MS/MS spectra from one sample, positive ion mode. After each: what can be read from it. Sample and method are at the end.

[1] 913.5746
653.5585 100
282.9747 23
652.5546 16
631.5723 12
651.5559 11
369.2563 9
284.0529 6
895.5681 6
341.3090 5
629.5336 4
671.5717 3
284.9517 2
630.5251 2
Probably PI 38:2, C47H87O13P, as [M+Na]+. This scan alone may not settle the call. Confidence 0.75. tR 1656 s.
Fragment ions: 895.5681: C47H85NaO12P+ (H2O lost)

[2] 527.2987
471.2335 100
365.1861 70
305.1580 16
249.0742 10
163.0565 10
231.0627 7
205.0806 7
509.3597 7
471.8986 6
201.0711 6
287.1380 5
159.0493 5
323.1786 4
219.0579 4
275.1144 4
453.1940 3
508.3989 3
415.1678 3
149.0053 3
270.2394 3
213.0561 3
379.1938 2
Tentative composition C31H43O7+. This scan alone may not settle the call. tR 1659 s.

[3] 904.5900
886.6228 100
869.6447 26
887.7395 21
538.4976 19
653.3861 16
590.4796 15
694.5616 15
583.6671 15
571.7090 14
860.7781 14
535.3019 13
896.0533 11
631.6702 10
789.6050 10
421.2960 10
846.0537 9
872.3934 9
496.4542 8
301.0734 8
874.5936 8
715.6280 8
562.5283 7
Tentative composition C47H87NO13P+. This scan alone may not settle the call. Some main peaks are unassigned, so the spectrum may be mixed. tR 1663 s.

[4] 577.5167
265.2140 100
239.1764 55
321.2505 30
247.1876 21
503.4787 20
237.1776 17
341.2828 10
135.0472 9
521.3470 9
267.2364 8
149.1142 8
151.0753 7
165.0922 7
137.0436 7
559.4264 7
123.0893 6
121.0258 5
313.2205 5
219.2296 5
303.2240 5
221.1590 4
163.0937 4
Tentative composition C37H69O4+. This scan alone may not settle the call. tR 1670 s.

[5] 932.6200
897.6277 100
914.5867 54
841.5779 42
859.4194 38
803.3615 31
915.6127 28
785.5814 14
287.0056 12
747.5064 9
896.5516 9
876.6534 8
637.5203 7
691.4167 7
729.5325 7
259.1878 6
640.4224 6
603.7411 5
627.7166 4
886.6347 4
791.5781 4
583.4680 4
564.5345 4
Tentative composition C49H91NO13P+. This scan alone may not settle the call. tR 1673 s.

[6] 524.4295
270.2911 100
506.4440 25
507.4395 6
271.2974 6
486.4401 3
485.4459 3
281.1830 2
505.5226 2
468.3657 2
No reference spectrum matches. Formula candidates: C31H58NO5+ 0.25. tR 1677 s.

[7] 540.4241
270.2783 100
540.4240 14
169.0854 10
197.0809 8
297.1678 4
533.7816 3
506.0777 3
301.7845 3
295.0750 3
Tentative composition C31H58NO6+. This scan alone may not settle the call. Confidence 0.80. tR 1680 s.
Fragment ions: 540.4240: C31H58NO6+ (precursor) | 297.1678: C16H25O5+ | 270.2783: C17H36NO+ | 197.0809: C10H13O4+ | 169.0854: C9H13O3+

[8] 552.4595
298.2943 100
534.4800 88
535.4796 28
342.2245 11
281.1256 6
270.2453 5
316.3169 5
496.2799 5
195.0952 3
Tentative composition C33H62NO5+. This scan alone may not settle the call. Some main peaks are unassigned, so the spectrum may be mixed. tR 1682 s.

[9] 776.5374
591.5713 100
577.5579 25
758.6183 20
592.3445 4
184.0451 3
Tentative composition C41H79NO10P+. This scan alone may not settle the call. Confidence 0.81. tR 1686 s.
Fragment ions: 591.5713: C39H75O3+

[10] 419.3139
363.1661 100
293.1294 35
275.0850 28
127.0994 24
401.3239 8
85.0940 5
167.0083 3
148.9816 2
Ion formula C26H43O4+; adduct and structure open. This scan alone may not settle the call. Some main peaks are unassigned, so the spectrum may be mixed. tR 1688 s.

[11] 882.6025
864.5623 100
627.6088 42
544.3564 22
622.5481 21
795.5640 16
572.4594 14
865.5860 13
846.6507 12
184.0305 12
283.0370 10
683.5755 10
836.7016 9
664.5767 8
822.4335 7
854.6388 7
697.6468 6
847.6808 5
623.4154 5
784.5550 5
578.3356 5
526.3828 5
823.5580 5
Tentative composition C45H89NO13P+. Another ion of the same compound would help confirm this. tR 1690 s.

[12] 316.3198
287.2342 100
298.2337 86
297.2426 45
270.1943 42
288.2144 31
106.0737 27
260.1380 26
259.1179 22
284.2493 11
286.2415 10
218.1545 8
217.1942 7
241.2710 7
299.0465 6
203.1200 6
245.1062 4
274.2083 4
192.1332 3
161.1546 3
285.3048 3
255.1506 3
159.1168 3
Tentative composition C19H42NO2+. tR 1691 s.

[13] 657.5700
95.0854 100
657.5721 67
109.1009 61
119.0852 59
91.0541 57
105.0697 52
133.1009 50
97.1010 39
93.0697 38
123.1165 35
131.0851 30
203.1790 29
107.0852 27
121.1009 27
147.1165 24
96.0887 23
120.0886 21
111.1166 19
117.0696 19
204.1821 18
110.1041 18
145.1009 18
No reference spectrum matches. No formula scored well. Low-mass fragments fit 147.1165 C11H15+, 145.1009 C11H13+, 133.1009 C10H13+, 131.0851 C10H11+, 123.1165 C9H15+, 121.1009 C9H13+, 119.0852 C9H11+, 117.0696 C9H9+, 111.1166 C8H15+, 109.1009 C8H13+, 107.0852 C8H11+, 105.0697 C8H9+, 97.1010 C7H13+, 95.0854 C7H11+, 93.0697 C7H9+, 91.0541 C7H7+. Possible markers: 91.0541 (benzyl or tropylium). tR 1692 s.

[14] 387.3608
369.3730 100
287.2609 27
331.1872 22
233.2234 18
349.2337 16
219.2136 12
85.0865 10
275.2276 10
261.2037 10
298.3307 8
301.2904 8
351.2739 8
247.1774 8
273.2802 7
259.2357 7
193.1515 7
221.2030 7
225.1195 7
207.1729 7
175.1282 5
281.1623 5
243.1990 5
Ion formula C27H47O+; adduct and structure open. This scan alone may not settle the call. Some main peaks are unassigned, so the spectrum may be mixed. tR 1694 s.

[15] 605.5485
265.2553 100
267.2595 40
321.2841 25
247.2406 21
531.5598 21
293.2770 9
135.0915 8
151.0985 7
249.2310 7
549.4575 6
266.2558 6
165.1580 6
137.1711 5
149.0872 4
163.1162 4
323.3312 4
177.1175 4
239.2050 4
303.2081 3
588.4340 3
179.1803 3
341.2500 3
Ion formula C39H73O4+; adduct and structure open. This scan alone may not settle the call. tR 1696 s.

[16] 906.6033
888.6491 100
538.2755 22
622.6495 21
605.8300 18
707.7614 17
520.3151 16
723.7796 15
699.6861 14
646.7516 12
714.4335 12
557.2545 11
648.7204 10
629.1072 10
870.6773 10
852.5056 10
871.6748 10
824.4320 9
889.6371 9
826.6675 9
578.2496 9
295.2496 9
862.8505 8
Tentative composition C47H89NO13P+. Another ion of the same compound would help confirm this. Some main peaks are unassigned, so the spectrum may be mixed. tR 1697 s.

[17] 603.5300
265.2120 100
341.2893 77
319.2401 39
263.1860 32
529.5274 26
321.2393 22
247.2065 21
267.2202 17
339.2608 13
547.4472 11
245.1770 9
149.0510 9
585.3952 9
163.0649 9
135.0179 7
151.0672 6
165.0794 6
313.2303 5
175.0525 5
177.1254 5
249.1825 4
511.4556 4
Ion formula C39H71O4+; adduct and structure open. This scan alone may not settle the call. Some main peaks are unassigned, so the spectrum may be mixed. tR 1697 s.

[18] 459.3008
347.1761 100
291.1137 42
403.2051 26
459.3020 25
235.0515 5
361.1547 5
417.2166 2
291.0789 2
C28H44O3P+; most likely C28H43O3P as [M+H]+. No structure assigned. Likely class: Benzene and substituted derivatives. Confidence 0.80. tR 1698 s.
Candidates for C28H43O3P [M+H]+, with the chance of each: bis(2,4-ditert-butylphenyl) hydrogen phosphite, CC(C)(C)c1ccc(OP(O)Oc2ccc(C(C)(C)C)cc2C(C)(C)C)c(C(C)(C)C)c1 (0.24) | CC(C)(C)CC(C)(C)c1ccc(OP(O)Oc2ccc(C(C)(C)CC(C)(C)C)cc2)cc1 (0.05) | bis(3,4-ditert-butylphenyl) hydrogen phosphite, CC(C)(C)c1ccc(OP(O)Oc2ccc(C(C)(C)C)c(C(C)(C)C)c2)cc1C(C)(C)C (0.05) | bis(4-tert-butylphenyl) 2-ethylhexyl phosphite, CCCCC(CC)COP(Oc1ccc(C(C)(C)C)cc1)Oc1ccc(C(C)(C)C)cc1 (0.04) | bis(2,6-ditert-butylphenyl) hydrogen phosphite, CC(C)(C)c1cccc(C(C)(C)C)c1OP(O)Oc1c(C(C)(C)C)cccc1C(C)(C)C (0.04) | not listed (0.58)
Fragment ions: 459.3020: C28H44O3P+ (precursor) | 347.1761: C20H28O3P+ | 291.1137: C16H20O3P+ | 235.0515: C12H12O3P+

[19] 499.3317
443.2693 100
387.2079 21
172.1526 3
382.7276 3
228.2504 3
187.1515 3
Tentative composition C31H48O3P+. Likely class: Benzene and substituted derivatives. Confidence 0.59. tR 1700 s.
Fragment ions: 443.2693: C27H40O3P+ (C4H8 lost) | 387.2079: C23H32O3P+

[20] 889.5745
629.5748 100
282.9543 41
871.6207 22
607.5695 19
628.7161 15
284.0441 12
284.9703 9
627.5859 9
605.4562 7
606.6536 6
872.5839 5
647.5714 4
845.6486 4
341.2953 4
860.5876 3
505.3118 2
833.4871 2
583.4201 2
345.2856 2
A weak lead: PI 38:3, C47H85O13P, [M+H]+. This scan alone may not settle the call. Confidence 0.69. tR 1706 s.
Fragment ions: 647.5714: C38H80O5P+ | 605.4562: C33H66O7P+ | 284.0441: C12H13O6P+•

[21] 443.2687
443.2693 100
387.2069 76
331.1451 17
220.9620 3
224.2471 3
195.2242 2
Tentative composition C29H35N2O2+. Confidence 0.69. tR 1706 s.
Fragment ions: 443.2693: C29H35N2O2+ (precursor) | 387.2069: C25H27N2O2+ (C4H8 lost) | 331.1451: C21H19N2O2+

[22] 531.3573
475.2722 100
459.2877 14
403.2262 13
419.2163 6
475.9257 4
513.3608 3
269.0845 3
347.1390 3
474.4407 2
Tentative composition C32H52O4P+. This scan alone may not settle the call. Some main peaks are unassigned, so the spectrum may be mixed. tR 1707 s.

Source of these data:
Sample origin: Homo sapiens
MS platform: LTQ Orbitrap Velos
Preparation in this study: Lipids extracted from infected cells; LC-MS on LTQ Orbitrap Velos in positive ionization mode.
Sample metadata: method: lipidomics, positive ionization, LTQ Orbitrap Velos; strain: 2B4; time: 36 h post-infection; dose: MOI 5; material: cells; treatment: icSARS-CoV infection
Project: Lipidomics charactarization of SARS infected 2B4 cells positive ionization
